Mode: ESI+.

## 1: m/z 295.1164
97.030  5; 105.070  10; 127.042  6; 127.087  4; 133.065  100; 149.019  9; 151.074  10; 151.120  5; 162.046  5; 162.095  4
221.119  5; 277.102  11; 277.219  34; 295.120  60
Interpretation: Likely formula C15H18O6 ([M+H]+, ion C15H19O6+). This scan alone may not settle the call. Estimated probability 0.71. tR 0.6 min.
Peaks: 295.120: C15H19O6+ precursor; 133.065: C9H9O+; 105.070: C8H9+

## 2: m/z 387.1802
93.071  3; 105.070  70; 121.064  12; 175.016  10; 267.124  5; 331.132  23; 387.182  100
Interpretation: [M+H]+ of C22H26O6; best candidate, uncertain: Cc1ccc(C2OC3COC(c4ccc(C)cc4)OC3C(C(O)CO)O2)cc1. Estimated probability 0.51. tR 0.6 min.
Peaks: 387.182: C22H27O6+ precursor; 267.124: C14H19O5+; 121.064: C8H9O+; 105.070: C8H9+; 93.071: C7H9+
Chance of each structure for C22H26O6 [M+H]+: Cc1ccc(C2OC3COC(c4ccc(C)cc4)OC3C(C(O)CO)O2)cc1 (51%); Cc1ccc(C2OCC(C(O)C(O)C3COC(c4ccc(C)cc4)O3)O2)cc1 (5%); something else (44%)

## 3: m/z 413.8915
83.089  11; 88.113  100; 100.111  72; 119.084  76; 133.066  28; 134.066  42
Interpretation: Likely inorganic or metal-containing ion. This scan alone may not settle the call. Estimated probability 0.53. tR 0.6 min.

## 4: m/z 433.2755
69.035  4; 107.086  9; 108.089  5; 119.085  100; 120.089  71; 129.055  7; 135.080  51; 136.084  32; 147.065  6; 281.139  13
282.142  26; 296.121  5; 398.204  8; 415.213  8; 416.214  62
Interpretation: Low-mass fragments fit 119.085 C9H11+, 107.086 C8H11+. tR 0.6 min.

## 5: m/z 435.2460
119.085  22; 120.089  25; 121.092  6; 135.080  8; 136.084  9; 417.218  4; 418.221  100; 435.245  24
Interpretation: Neutral losses: NH3 to 418.221. Low-mass fragments fit 119.085 C9H11+. tR 0.6 min.

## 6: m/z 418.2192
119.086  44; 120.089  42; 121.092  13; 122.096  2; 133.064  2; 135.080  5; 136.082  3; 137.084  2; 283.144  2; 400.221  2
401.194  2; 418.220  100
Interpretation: Low-mass fragments fit 119.086 C9H11+. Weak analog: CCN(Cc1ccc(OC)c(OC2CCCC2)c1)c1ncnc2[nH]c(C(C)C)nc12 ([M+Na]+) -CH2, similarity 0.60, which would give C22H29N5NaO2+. tR 0.7 min.

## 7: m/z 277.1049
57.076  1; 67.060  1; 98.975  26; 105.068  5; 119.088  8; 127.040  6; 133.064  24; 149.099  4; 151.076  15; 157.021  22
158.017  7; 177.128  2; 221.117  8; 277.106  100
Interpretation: Ion formula C15H17O5+; adduct and structure open. This scan alone may not settle the call. tR 0.7 min.

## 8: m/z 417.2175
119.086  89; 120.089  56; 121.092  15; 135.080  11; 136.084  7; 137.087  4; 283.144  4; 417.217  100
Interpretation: Tentative formulas, best first: C26H29N2O3+ (80% of fragment height). If right, neutral C26H28N2O3, [M+H]+. Under C26H29N2O3+: fragment formulas: 283.144 C17H19N2O2+, 135.080 C9H11O+, 119.086 C9H11+. tR 0.7 min.

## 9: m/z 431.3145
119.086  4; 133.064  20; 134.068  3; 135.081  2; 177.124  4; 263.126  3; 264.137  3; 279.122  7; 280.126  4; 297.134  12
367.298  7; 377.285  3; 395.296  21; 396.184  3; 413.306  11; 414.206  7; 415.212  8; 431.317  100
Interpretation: Likely CC(CCCC(C)C1CCC2C3C(O)CC4=CC(=O)CCC4(C)C3CCC12C)C(=O)O (C27H42O4, [M+H]+). Likely class: Steroids and steroid derivatives. Estimated probability 0.74. tR 0.7 min.
Peaks: 431.317: C27H43O4+ precursor; 413.306: C27H41O3+ (loss of H2O); 395.296: C27H39O2+ (loss of 2 H2O); 377.285: C27H37O+ (loss of 3 H2O); 367.298: C26H39O+ (loss of CH2O2 + H2O); 264.137: C15H20O4+•; 263.126: C15H19O4+; 135.081: C9H11O+; 133.064: C9H9O+; 119.086: C9H11+
Chance of each structure for C27H42O4 [M+H]+: CC(CCCC(C)C1CCC2C3C(O)CC4=CC(=O)CCC4(C)C3CCC12C)C(=O)O (74%); CC(CCCC(C)C1(O)CCC2C3CCC4=CC(=O)CCC4(C)C3CCC21C)C(=O)O (4%); something else (22%)

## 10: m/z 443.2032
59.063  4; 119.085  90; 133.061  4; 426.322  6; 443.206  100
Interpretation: Low-mass fragments fit 119.085 C9H11+. Tentative formulas, best first: C21H35N2O4S2+ (81% of fragment height); C20H31N2O9+ (76% of fragment height). tR 0.7 min.

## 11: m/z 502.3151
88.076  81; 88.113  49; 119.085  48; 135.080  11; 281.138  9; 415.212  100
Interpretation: Tentative formulas, best first: C29H44NO6+ (82% of fragment height). Under C29H44NO6+: fragment formulas: 415.212 C24H31O6+, 281.138 C15H21O5+, 135.080 C9H11O+, 119.085 C9H11+. tR 0.7 min.

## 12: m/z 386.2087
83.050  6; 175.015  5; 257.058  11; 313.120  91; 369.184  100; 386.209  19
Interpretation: Best ion formula, uncertain: C19H33NO5P+. Estimated probability 0.57. tR 0.8 min.
Peaks: 386.209: C19H33NO5P+ precursor; 369.184: C19H30O5P+ (loss of NH3); 313.120: C15H22O5P+ (loss of C4H11N); 257.058: C11H14O5P+; 175.015: C6H8O4P+; 83.050: C5H7O+

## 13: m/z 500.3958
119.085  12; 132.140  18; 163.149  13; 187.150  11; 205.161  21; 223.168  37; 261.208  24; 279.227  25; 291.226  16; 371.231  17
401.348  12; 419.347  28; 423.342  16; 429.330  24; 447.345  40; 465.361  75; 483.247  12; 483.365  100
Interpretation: Neutral losses: H2O + NH3 to 465.361. Low-mass fragments fit 163.149 C12H19+. tR 0.8 min.

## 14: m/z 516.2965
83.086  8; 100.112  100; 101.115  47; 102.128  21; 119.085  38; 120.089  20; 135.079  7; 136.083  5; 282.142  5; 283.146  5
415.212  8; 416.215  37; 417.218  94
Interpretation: Low-mass fragments fit 119.085 C9H11+, 102.128 C6H16N+, 100.112 C6H14N+, 83.086 C6H11+. tR 0.8 min.

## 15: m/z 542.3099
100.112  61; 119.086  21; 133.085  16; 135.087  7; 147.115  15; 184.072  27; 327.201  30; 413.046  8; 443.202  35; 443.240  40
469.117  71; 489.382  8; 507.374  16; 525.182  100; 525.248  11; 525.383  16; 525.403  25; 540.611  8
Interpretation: Low-mass fragments fit 119.086 C9H11+, 100.112 C6H14N+. tR 0.8 min.

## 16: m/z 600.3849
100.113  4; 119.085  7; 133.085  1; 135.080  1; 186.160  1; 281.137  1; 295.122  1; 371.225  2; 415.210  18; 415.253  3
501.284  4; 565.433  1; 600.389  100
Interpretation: Low-mass fragments fit 119.085 C9H11+, 100.113 C6H14N+. Tentative formulas, best first: C28H59NO10P+ (87% of fragment height). tR 0.8 min.

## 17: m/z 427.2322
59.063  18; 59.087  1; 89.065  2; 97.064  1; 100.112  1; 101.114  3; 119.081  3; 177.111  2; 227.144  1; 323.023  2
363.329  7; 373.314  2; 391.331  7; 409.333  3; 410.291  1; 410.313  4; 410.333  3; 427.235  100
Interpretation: Low-mass fragments fit 119.081 C4H11N2O2+, 100.112 C6H14N+. tR 0.8 min.

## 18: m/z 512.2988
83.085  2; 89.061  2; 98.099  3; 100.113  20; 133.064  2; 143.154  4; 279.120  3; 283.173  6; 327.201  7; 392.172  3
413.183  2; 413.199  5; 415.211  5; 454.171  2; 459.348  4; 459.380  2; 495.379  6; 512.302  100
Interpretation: Low-mass fragments fit 143.154 C8H19N2+, 100.113 C6H14N+, 83.085 C6H11+. tR 0.9 min.

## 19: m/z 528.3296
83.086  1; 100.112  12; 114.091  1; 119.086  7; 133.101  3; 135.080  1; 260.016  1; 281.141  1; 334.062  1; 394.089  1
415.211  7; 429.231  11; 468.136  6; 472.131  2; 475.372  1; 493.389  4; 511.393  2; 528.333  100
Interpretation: Low-mass fragments fit 133.101 C10H13+, 119.086 C9H11+, 100.112 C6H14N+, 83.086 C6H11+. Tentative formulas, best first: C31H46NO6+ (64% of fragment height). tR 0.9 min.

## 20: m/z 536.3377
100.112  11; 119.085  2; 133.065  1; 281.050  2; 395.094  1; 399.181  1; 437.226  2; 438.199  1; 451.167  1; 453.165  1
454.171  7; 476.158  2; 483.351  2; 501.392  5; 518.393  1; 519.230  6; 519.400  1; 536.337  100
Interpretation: Low-mass fragments fit 100.112 C6H14N+. tR 0.9 min.

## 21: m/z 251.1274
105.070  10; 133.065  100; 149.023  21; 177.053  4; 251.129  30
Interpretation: Likely formula C14H18O4 ([M+H]+, ion C14H19O4+). Likely class: Benzene and substituted derivatives. Estimated probability 0.81. tR 0.9 min.
Peaks: 251.129: C14H19O4+ precursor; 149.023: C8H5O3+; 133.065: C9H9O+; 105.070: C8H9+

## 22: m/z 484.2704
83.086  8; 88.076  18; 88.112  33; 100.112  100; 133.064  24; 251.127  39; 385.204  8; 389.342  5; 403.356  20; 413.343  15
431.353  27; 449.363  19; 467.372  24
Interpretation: Low-mass fragments fit 100.112 C6H14N+, 88.112 C5H14N+, 88.076 C4H10NO+, 83.086 C6H11+. Tentative formulas, best first: C28H38NO6+ (57% of fragment height). tR 0.9 min.

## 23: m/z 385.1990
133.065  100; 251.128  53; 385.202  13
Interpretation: Likely formula C23H28O5 ([M+H]+, ion C23H29O5+). Estimated probability 0.86. tR 0.9 min.
Peaks: 385.202: C23H29O5+ precursor; 251.128: C14H19O4+; 133.065: C9H9O+

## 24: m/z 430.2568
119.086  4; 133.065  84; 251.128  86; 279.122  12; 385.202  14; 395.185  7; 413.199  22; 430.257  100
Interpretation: Tentative formulas, best first: C25H36NO5+ (66% of fragment height). tR 0.9 min.

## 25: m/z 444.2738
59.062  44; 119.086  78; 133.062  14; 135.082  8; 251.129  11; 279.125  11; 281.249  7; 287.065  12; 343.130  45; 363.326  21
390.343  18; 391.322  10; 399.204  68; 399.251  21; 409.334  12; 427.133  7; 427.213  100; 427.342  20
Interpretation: Neutral losses: CH3NO to 399.251. Low-mass fragments fit 119.086 C9H11+. tR 0.9 min.

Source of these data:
Sample origin: Homo sapiens
Clinical group: scleroderma with PAH
Treatment: peak exercise
Method: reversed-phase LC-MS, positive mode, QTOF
Material: plasma
Dataset: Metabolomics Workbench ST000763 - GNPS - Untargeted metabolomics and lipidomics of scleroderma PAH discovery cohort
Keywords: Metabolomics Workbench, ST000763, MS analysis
